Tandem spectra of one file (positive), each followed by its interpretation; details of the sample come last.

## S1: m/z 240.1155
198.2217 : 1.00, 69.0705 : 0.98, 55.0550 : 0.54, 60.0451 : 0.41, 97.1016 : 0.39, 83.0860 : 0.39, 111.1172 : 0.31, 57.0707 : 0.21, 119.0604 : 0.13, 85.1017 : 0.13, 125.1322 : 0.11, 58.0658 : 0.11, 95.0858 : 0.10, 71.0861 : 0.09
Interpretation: Ion C13H19ClNO+, likely [M+H]+ of C13H18ClNO; structure open. A better scan would help confirm this. (p = 0.72). Retention 12.1 min.
Annotated peaks: 125.1322 = C9H17+; 111.1172 = C8H15+; 97.1016 = C7H13+; 95.0858 = C7H11+; 85.1017 = C6H13+; 83.0860 = C6H11+; 71.0861 = C5H11+; 69.0705 = C5H9+; 60.0451 = C2H6NO+; 58.0658 = C3H8N+; 57.0707 = C4H9+; 55.0550 = C4H7+

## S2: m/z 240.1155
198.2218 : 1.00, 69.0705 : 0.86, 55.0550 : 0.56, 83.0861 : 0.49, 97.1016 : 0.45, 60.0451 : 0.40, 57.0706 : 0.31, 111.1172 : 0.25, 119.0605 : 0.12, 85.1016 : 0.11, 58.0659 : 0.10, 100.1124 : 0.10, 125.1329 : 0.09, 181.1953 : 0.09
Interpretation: Ion C13H19ClNO+, likely [M+H]+ of C13H18ClNO; structure open. A better scan would help confirm this. (p = 0.73). Retention 12.1 min.
Annotated peaks: 125.1329 = C9H17+; 111.1172 = C8H15+; 100.1124 = C6H14N+; 97.1016 = C7H13+; 85.1016 = C6H13+; 83.0861 = C6H11+; 69.0705 = C5H9+; 60.0451 = C2H6NO+; 58.0659 = C3H8N+; 57.0706 = C4H9+; 55.0550 = C4H7+

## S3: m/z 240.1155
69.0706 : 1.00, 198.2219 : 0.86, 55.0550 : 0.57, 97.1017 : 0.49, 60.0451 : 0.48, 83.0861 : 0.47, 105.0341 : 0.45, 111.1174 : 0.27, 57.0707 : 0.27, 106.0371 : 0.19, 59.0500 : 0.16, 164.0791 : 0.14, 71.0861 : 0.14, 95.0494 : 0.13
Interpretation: Ion C13H19ClNO+, likely [M+H]+ of C13H18ClNO; structure open. A better scan would help confirm this. (p = 0.74). Retention 12.1 min.
Annotated peaks: 111.1174 = C8H15+; 105.0341 = C7H5O+; 97.1017 = C7H13+; 95.0494 = C6H7O+; 83.0861 = C6H11+; 71.0861 = C5H11+; 69.0706 = C5H9+; 60.0451 = C2H6NO+; 59.0500 = C3H7O+; 57.0707 = C4H9+; 55.0550 = C4H7+

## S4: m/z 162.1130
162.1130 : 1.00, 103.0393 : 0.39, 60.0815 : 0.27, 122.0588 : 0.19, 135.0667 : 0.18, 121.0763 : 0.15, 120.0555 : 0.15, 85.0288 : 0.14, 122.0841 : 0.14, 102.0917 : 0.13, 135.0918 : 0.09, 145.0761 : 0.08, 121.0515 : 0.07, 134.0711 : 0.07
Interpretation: The ion is C7H16NO3+. Retention 12.1 min.

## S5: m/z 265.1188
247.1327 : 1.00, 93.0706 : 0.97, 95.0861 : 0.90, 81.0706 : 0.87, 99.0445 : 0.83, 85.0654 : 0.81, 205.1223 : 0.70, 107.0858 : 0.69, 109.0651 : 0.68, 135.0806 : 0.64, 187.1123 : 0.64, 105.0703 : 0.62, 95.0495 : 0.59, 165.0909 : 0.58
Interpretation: Tentative composition C13H17N2O4+. A better scan would help confirm this. (p = 0.85). Retention 12.1 min.
Annotated peaks: 165.0909 = C10H13O2+; 135.0806 = C9H11O+; 109.0651 = C7H9O+; 107.0858 = C8H11+; 105.0703 = C8H9+; 99.0445 = C5H7O2+; 95.0861 = C7H11+; 95.0495 = C6H7O+; 93.0706 = C7H9+; 85.0654 = C5H9O+; 81.0706 = C6H9+

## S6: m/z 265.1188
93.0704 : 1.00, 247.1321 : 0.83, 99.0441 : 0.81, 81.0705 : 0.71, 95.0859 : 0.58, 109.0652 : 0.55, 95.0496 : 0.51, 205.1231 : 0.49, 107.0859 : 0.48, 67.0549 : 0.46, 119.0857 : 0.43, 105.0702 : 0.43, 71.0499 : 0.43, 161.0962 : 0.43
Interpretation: Tentative composition C13H17N2O4+. A better scan would help confirm this. (p = 0.85). Retention 12.1 min.
Annotated peaks: 161.0962 = C11H13O+; 119.0857 = C9H11+; 109.0652 = C7H9O+; 107.0859 = C8H11+; 105.0702 = C8H9+; 99.0441 = C5H7O2+; 95.0859 = C7H11+; 95.0496 = C6H7O+; 93.0704 = C7H9+; 81.0705 = C6H9+; 71.0499 = C4H7O+; 67.0549 = C5H7+

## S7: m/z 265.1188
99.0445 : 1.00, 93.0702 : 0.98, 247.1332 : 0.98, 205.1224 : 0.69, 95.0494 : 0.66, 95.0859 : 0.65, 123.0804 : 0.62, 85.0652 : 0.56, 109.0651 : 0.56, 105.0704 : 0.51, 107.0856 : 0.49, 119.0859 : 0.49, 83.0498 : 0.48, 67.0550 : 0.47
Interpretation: Tentative composition C13H17N2O4+. A better scan would help confirm this. (p = 0.85). Retention 12.1 min.
Annotated peaks: 123.0804 = C8H11O+; 119.0859 = C9H11+; 109.0651 = C7H9O+; 107.0856 = C8H11+; 105.0704 = C8H9+; 99.0445 = C5H7O2+; 95.0859 = C7H11+; 95.0494 = C6H7O+; 93.0702 = C7H9+; 85.0652 = C5H9O+; 83.0498 = C5H7O+; 67.0550 = C5H7+

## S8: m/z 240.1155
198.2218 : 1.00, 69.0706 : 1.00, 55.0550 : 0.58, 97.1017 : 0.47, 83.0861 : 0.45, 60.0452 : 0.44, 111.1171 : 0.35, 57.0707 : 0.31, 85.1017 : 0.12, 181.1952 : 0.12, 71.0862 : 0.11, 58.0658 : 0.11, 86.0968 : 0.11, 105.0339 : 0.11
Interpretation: Ion C13H19ClNO+, likely [M+H]+ of C13H18ClNO; structure open. A better scan would help confirm this. (p = 0.73). Retention 12.1 min.
Annotated peaks: 111.1171 = C8H15+; 105.0339 = C7H5O+; 97.1017 = C7H13+; 86.0968 = C5H12N+; 85.1017 = C6H13+; 83.0861 = C6H11+; 71.0862 = C5H11+; 69.0706 = C5H9+; 60.0452 = C2H6NO+; 58.0658 = C3H8N+; 57.0707 = C4H9+; 55.0550 = C4H7+

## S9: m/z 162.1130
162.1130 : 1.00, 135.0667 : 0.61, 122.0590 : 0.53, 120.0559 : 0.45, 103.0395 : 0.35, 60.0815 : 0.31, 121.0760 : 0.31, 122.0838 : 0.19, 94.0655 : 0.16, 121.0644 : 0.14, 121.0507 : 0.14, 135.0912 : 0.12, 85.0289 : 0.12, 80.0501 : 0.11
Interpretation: The ion is C7H16NO3+. Retention 12.0 min.

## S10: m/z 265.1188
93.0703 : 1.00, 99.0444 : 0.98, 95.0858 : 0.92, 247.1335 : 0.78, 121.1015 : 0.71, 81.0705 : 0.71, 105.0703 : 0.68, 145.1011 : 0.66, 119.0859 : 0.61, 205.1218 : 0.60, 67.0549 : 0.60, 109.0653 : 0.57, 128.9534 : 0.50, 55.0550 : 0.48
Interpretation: Tentative composition C13H17N2O4+. A better scan would help confirm this. (p = 0.85). Retention 12.1 min.
Annotated peaks: 145.1011 = C11H13+; 121.1015 = C9H13+; 119.0859 = C9H11+; 109.0653 = C7H9O+; 105.0703 = C8H9+; 99.0444 = C5H7O2+; 95.0858 = C7H11+; 93.0703 = C7H9+; 81.0705 = C6H9+; 67.0549 = C5H7+; 55.0550 = C4H7+

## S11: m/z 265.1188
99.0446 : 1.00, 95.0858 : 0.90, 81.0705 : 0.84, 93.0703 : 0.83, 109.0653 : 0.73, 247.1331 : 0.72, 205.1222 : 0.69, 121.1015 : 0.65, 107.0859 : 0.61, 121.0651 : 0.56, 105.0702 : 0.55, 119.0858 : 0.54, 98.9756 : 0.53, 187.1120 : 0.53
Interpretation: Tentative composition C13H17N2O4+. A better scan would help confirm this. (p = 0.83). Retention 12.1 min.
Structure candidates for C13H16N2O4 [M+H]+, most likely first: Phenylacetylglutamine, NC(=O)CCC(NC(=O)Cc1ccccc1)C(=O)O: 0.17; other: 0.83
Annotated peaks: 121.1015 = C9H13+; 121.0651 = C8H9O+; 119.0858 = C9H11+; 109.0653 = C7H9O+; 107.0859 = C8H11+; 105.0702 = C8H9+; 99.0446 = C5H7O2+; 95.0858 = C7H11+; 93.0703 = C7H9+; 81.0705 = C6H9+

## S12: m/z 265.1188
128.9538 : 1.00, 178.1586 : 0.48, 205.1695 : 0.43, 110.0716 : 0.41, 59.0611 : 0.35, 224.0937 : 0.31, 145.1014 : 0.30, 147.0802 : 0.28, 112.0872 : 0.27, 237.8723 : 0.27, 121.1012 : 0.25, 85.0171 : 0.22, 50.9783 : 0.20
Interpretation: Tentative composition C13H17N2O4+. A better scan would help confirm this. Retention 12.1 min.

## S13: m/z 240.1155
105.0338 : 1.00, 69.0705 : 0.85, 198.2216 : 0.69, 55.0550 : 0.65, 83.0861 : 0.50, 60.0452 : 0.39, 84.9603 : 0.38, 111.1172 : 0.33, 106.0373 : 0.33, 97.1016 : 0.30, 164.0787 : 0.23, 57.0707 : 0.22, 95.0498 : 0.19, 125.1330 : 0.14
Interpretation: Ion C13H19ClNO+, likely [M+H]+ of C13H18ClNO; structure open. A better scan would help confirm this. (p = 0.74). Retention 12.1 min.
Annotated peaks: 125.1330 = C9H17+; 111.1172 = C8H15+; 105.0338 = C7H5O+; 97.1016 = C7H13+; 95.0498 = C6H7O+; 83.0861 = C6H11+; 69.0705 = C5H9+; 60.0452 = C2H6NO+; 57.0707 = C4H9+; 55.0550 = C4H7+

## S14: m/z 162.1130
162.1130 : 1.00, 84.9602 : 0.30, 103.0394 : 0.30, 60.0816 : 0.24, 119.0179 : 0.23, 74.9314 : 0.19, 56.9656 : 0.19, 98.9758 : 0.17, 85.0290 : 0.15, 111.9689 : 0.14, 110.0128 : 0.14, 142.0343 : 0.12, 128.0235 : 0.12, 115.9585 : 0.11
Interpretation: Tentative composition C7H16NO3+. Retention 12.1 min.

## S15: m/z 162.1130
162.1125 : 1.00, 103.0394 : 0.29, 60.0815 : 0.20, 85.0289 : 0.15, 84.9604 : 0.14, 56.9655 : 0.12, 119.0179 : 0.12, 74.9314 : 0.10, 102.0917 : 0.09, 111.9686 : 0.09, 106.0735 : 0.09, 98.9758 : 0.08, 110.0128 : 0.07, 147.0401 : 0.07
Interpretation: The ion is C7H16NO3+. Retention 12.1 min.

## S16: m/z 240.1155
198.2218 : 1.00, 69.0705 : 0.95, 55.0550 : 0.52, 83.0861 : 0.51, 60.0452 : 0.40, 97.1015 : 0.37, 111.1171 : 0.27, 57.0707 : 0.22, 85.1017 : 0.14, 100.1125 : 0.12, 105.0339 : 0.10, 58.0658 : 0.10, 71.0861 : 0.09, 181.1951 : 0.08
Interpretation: Ion C13H19ClNO+, likely [M+H]+ of C13H18ClNO; structure open. A better scan would help confirm this. (p = 0.73). Retention 12.1 min.
Annotated peaks: 111.1171 = C8H15+; 105.0339 = C7H5O+; 100.1125 = C6H14N+; 97.1015 = C7H13+; 85.1017 = C6H13+; 83.0861 = C6H11+; 71.0861 = C5H11+; 69.0705 = C5H9+; 60.0452 = C2H6NO+; 58.0658 = C3H8N+; 57.0707 = C4H9+; 55.0550 = C4H7+

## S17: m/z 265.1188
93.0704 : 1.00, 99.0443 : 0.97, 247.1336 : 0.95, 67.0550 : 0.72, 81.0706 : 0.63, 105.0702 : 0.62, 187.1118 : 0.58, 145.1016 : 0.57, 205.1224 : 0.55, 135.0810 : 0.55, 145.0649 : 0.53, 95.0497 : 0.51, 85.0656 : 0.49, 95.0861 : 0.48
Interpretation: Tentative composition C13H17N2O4+. A better scan would help confirm this. (p = 0.85). Retention 12.1 min.
Annotated peaks: 145.1016 = C11H13+; 145.0649 = C10H9O+; 135.0810 = C9H11O+; 105.0702 = C8H9+; 99.0443 = C5H7O2+; 95.0861 = C7H11+; 95.0497 = C6H7O+; 93.0704 = C7H9+; 85.0656 = C5H9O+; 81.0706 = C6H9+; 67.0550 = C5H7+

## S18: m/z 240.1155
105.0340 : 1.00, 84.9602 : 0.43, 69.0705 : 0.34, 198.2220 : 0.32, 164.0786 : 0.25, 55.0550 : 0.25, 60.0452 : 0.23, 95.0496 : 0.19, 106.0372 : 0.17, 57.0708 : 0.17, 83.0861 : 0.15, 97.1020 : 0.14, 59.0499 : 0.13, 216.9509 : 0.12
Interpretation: Ion C13H19ClNO+, likely [M+H]+ of C13H18ClNO; structure open. A better scan would help confirm this. (p = 0.74). Retention 12.1 min.
Annotated peaks: 105.0340 = C7H5O+; 97.1020 = C7H13+; 95.0496 = C6H7O+; 83.0861 = C6H11+; 69.0705 = C5H9+; 60.0452 = C2H6NO+; 59.0499 = C3H7O+; 57.0708 = C4H9+; 55.0550 = C4H7+

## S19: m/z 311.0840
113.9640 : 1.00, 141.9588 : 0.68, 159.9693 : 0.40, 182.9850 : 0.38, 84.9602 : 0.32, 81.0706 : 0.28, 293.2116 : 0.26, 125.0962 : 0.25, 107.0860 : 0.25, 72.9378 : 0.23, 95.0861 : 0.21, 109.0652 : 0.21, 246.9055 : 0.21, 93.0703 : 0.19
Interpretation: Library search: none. No confident formula. Small ions: 107.0860 C8H11+, 95.0861 C7H11+, 93.0703 C7H9+, 81.0706 C6H9+. Retention 12.1 min.

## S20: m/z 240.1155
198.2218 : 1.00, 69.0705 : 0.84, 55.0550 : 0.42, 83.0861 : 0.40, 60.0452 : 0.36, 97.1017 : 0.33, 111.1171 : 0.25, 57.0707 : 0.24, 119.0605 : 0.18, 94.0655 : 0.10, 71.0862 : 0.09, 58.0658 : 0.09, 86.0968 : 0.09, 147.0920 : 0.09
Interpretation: Ion C13H19ClNO+, likely [M+H]+ of C13H18ClNO; structure open. A better scan would help confirm this. (p = 0.73). Retention 12.1 min.
Annotated peaks: 111.1171 = C8H15+; 97.1017 = C7H13+; 94.0655 = C6H8N+; 86.0968 = C5H12N+; 83.0861 = C6H11+; 71.0862 = C5H11+; 69.0705 = C5H9+; 60.0452 = C2H6NO+; 58.0658 = C3H8N+; 57.0707 = C4H9+; 55.0550 = C4H7+

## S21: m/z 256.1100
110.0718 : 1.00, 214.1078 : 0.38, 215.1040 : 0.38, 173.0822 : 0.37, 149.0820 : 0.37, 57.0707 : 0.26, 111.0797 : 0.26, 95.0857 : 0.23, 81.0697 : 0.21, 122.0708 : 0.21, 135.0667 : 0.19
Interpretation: Reads as inorganic or metal-containing ion. A better scan would help confirm this. (p = 0.78). Retention 12.1 min.

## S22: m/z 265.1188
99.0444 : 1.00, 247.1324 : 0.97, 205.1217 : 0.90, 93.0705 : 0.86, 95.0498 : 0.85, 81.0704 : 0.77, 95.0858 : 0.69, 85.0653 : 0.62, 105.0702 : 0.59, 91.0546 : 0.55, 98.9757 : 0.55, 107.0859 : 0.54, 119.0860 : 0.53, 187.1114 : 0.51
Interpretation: Tentative composition C13H17N2O4+. A better scan would help confirm this. (p = 0.83). Retention 12.1 min.
Structure candidates for C13H16N2O4 [M+H]+, most likely first: Phenylacetylglutamine, NC(=O)CCC(NC(=O)Cc1ccccc1)C(=O)O: 0.17; other: 0.83
Annotated peaks: 119.0860 = C9H11+; 107.0859 = C8H11+; 105.0702 = C8H9+; 99.0444 = C5H7O2+; 95.0858 = C7H11+; 95.0498 = C6H7O+; 93.0705 = C7H9+; 91.0546 = C7H7+; 85.0653 = C5H9O+; 81.0704 = C6H9+

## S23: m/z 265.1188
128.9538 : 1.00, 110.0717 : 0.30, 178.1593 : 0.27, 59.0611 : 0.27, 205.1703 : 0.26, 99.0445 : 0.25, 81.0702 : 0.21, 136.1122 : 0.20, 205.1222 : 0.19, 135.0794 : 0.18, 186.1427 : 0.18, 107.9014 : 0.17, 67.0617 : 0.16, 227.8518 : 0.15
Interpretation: Tentative composition C13H17N2O4+. A better scan would help confirm this. Retention 12.1 min.

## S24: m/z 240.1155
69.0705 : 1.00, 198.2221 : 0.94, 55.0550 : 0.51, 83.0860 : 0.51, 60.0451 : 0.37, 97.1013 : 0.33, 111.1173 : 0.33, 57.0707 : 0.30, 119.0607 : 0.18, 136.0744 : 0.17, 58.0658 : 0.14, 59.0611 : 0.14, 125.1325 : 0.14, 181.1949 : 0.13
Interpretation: Ion C13H19ClNO+, likely [M+H]+ of C13H18ClNO; structure open. A better scan would help confirm this. (p = 0.73). Retention 12.1 min.
Annotated peaks: 125.1325 = C9H17+; 111.1173 = C8H15+; 97.1013 = C7H13+; 83.0860 = C6H11+; 69.0705 = C5H9+; 60.0451 = C2H6NO+; 58.0658 = C3H8N+; 57.0707 = C4H9+; 55.0550 = C4H7+

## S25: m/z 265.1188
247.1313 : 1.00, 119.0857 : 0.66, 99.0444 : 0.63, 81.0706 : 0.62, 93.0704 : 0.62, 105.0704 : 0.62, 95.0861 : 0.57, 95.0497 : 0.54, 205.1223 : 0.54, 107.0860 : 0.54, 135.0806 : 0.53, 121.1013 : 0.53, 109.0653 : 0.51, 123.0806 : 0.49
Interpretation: Tentative composition C13H17N2O4+. A better scan would help confirm this. (p = 0.85). Retention 12.1 min.
Annotated peaks: 135.0806 = C9H11O+; 123.0806 = C8H11O+; 121.1013 = C9H13+; 119.0857 = C9H11+; 109.0653 = C7H9O+; 107.0860 = C8H11+; 105.0704 = C8H9+; 99.0444 = C5H7O2+; 95.0861 = C7H11+; 95.0497 = C6H7O+; 93.0704 = C7H9+; 81.0706 = C6H9+

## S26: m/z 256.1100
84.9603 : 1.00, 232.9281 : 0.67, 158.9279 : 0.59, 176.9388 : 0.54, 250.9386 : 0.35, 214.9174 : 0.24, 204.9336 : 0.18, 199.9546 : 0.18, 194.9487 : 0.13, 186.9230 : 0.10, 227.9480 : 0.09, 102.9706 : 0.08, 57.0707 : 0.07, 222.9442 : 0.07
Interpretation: Reads as inorganic or metal-containing ion. (p = 0.80). Retention 12.1 min.

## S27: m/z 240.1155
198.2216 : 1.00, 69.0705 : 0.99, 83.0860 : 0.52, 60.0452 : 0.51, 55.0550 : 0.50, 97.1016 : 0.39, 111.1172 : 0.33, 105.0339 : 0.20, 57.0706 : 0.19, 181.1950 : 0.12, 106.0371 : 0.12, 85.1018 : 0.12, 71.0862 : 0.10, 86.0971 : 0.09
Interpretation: Ion C13H19ClNO+, likely [M+H]+ of C13H18ClNO; structure open. A better scan would help confirm this. (p = 0.73). Retention 12.1 min.
Annotated peaks: 111.1172 = C8H15+; 105.0339 = C7H5O+; 97.1016 = C7H13+; 86.0971 = C5H12N+; 85.1018 = C6H13+; 83.0860 = C6H11+; 71.0862 = C5H11+; 69.0705 = C5H9+; 60.0452 = C2H6NO+; 57.0706 = C4H9+; 55.0550 = C4H7+

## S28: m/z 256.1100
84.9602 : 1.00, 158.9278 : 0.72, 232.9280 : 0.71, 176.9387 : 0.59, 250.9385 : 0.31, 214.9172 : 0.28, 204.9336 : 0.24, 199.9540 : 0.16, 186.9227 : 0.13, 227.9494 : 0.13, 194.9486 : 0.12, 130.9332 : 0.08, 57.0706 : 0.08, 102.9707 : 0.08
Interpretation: Reads as inorganic or metal-containing ion. (p = 0.80). Retention 12.2 min.

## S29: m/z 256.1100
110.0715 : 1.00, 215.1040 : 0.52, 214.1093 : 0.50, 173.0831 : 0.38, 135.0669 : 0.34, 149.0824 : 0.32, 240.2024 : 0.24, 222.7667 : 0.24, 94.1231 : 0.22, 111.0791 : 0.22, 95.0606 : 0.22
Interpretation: Reads as inorganic or metal-containing ion. A better scan would help confirm this. (p = 0.78). Retention 12.1 min.

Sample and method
Source given for the study: chemicals
Acquired on: Q Exactive Plus
Preparation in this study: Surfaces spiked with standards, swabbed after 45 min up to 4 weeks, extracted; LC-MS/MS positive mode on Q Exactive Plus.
Material: carnitine
Time: 45 min
Setting: Floor surface
Dose: 10 uM
Project: Swabbing Project Massive Documents data
